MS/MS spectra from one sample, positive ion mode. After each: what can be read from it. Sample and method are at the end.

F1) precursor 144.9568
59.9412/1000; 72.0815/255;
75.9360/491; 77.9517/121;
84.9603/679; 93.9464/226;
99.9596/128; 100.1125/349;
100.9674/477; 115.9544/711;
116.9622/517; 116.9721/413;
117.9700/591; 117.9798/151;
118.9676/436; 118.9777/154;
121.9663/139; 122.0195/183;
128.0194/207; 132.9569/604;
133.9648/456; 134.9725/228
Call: Reads as inorganic or metal-containing ion. Retention 14 s.

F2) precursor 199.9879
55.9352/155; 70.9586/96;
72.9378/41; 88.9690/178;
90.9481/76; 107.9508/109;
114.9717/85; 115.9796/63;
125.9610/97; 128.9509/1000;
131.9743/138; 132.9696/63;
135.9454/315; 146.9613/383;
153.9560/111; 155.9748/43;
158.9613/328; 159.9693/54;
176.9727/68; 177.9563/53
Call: Reads as inorganic or metal-containing ion. Retention 4 s.

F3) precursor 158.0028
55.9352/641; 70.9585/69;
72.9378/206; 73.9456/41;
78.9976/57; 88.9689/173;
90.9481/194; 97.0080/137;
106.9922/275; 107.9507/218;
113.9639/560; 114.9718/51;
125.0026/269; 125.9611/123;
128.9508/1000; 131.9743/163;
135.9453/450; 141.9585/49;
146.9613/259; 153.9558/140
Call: Reads as inorganic or metal-containing ion. Retention 7 s.

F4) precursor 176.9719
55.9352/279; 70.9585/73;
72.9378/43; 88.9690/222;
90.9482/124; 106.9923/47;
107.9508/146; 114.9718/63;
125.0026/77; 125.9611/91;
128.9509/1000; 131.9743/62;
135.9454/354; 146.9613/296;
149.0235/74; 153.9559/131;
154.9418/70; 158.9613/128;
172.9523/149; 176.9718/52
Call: Reads as inorganic or metal-containing ion. Retention 4 s.

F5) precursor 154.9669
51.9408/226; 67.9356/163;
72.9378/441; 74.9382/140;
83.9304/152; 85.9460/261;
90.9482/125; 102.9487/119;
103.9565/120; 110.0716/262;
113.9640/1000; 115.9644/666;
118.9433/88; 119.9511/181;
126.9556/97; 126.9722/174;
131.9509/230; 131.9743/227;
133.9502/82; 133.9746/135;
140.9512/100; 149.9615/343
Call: Reads as inorganic or metal-containing ion. Retention 13 s.

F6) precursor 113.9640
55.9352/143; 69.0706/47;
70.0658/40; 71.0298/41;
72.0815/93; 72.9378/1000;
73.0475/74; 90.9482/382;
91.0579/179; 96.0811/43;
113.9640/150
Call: Reads as iron adduct ion (FeC2H4NO+). Retention 9 s.

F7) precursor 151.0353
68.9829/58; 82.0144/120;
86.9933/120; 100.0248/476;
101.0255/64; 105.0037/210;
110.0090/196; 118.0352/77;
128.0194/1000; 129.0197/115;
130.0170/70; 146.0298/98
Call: Reads as magnesium adduct ion (MgC5H7N2O2+). Retention 13 s.

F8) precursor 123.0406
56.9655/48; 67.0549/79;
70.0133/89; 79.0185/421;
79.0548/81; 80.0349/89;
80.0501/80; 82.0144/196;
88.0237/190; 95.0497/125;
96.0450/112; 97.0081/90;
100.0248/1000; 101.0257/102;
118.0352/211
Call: Reads as magnesium adduct ion (MgC4H7N2O+). Retention 14 s.

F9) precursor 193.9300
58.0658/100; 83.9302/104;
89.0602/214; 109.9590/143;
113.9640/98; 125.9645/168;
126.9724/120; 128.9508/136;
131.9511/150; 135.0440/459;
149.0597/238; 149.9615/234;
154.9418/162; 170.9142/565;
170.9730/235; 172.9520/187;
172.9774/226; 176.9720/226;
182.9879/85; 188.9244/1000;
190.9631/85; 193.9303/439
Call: Reads as inorganic or metal-containing ion. Retention 5 s.

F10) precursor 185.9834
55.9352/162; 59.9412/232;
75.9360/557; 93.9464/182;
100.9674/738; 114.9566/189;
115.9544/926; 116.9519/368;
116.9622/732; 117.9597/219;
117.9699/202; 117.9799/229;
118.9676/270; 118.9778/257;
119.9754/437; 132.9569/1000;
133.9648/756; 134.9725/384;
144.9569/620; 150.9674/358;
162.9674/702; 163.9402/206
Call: Reads as inorganic or metal-containing ion. Retention 14 s.

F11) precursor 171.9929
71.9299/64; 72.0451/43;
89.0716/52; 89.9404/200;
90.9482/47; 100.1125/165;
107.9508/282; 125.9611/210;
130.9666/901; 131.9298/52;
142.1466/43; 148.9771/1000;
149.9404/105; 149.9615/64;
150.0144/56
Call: Reads as inorganic or metal-containing ion. Retention 4 s.

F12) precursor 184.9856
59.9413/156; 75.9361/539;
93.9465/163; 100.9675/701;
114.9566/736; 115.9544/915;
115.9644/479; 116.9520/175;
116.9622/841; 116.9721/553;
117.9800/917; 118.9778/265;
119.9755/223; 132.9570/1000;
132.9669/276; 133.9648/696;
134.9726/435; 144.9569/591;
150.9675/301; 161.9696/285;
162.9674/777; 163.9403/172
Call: Reads as inorganic or metal-containing ion. Retention 14 s.

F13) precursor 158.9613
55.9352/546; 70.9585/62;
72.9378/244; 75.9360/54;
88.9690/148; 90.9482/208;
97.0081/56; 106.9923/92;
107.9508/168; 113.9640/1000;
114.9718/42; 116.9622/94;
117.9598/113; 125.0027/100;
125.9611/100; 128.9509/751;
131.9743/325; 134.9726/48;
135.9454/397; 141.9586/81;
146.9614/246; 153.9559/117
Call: Reads as inorganic or metal-containing ion. Retention 13 s.

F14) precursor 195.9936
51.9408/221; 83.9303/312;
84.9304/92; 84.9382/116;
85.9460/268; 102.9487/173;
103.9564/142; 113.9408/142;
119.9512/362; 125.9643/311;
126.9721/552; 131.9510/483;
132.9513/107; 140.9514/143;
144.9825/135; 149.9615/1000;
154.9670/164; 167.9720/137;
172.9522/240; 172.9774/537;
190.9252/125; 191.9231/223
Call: Reads as inorganic or metal-containing ion. Retention 12 s.

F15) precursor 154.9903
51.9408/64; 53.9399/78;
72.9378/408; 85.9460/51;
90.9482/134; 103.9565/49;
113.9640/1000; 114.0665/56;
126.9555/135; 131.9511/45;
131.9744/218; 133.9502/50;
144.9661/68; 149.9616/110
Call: Reads as inorganic or metal-containing ion. Retention 10 s.

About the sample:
Acquired on: Q Exactive
Study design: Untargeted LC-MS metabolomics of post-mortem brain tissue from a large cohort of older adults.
Sample: run type: blank
Study: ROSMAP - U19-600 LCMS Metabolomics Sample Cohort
Keywords: brain
